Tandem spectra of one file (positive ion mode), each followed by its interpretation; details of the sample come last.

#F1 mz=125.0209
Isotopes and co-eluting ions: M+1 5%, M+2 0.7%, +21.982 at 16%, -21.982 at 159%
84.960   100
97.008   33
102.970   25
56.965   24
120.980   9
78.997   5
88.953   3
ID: Likely inorganic or metal-containing ion. Eluted at 2.0 min. CE 40.

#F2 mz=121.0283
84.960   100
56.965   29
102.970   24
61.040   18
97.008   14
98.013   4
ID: Reads as calcium adduct ion (CaCH9N2O2+). The spectrum may be mixed. Eluted at 2.0 min. CE 40.

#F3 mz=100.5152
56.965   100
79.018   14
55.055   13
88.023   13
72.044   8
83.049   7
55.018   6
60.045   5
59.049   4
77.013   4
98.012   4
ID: No confident match or formula. The spectrum may be mixed. Eluted at 2.0 min. CE 40.

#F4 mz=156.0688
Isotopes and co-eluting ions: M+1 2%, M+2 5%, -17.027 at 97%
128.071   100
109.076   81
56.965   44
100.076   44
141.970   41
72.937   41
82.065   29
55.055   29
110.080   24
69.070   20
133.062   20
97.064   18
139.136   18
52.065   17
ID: Unassigned. Eluted at 2.1 min. CE 40.

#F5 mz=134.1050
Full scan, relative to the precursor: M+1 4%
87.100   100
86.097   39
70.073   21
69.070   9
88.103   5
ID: Unassigned. Eluted at 2.2 min. CE 40.

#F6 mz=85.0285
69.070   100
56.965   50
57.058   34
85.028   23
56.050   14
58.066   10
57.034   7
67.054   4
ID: The ion is C4H5O2+. A better scan would help confirm this. Some main peaks are unassigned, so the spectrum may be mixed. The spectrum may be mixed. Eluted at 2.2 min. CE 40.

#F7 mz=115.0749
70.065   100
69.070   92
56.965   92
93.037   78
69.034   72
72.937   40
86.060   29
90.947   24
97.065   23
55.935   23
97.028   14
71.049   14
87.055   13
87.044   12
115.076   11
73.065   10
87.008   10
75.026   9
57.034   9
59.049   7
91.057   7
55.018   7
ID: Precursor loses CH2O2 to 69.070, C2H6O to 69.034. The spectrum may be mixed. Eluted at 2.2 min. CE 40.

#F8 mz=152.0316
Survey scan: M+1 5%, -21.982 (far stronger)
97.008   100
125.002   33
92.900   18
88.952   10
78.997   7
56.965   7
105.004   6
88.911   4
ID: The ion is C5H7NNaO3+. This ion alone may not settle the call. Some main peaks are unassigned, so the spectrum may be mixed. Eluted at 2.3 min. CE 40.

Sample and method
Organism or sample type: Canis lupus familiaris
Mass spectrometer: Thermo Q Exactive Orbitrap
This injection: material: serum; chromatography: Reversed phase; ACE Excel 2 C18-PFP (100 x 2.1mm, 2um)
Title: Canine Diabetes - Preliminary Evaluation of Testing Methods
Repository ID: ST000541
